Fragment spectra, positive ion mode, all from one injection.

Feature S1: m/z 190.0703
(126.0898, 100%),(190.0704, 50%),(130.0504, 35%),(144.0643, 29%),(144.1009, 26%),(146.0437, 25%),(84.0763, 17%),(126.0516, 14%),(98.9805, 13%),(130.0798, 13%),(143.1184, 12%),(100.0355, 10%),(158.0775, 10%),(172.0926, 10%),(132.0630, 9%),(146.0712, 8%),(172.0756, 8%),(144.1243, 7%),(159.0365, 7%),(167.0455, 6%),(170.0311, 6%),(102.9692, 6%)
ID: Ion C7H12NO5+, likely [M+H]+ of C7H11NO5; structure open. RT = 19 s

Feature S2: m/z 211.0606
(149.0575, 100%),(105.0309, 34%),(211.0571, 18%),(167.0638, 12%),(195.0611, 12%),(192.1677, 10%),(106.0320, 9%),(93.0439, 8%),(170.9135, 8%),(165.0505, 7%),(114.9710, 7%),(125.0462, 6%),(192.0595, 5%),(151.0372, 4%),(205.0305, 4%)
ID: Formula candidates: C11H7N4O+, score 0.16. RT = 79 s

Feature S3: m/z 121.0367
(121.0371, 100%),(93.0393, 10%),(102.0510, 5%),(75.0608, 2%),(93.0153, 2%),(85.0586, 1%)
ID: Tentative composition C4H6N2NaO+. Another ion of the same compound would help confirm this. RT = 17 s

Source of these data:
Sample origin: Homo sapiens
Instrument: maXis
Study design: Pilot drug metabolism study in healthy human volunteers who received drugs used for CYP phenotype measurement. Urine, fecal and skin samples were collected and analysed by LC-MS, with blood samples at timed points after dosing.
Run details: material: skin; clinical group: healthy
Dataset: DrugMetabolism
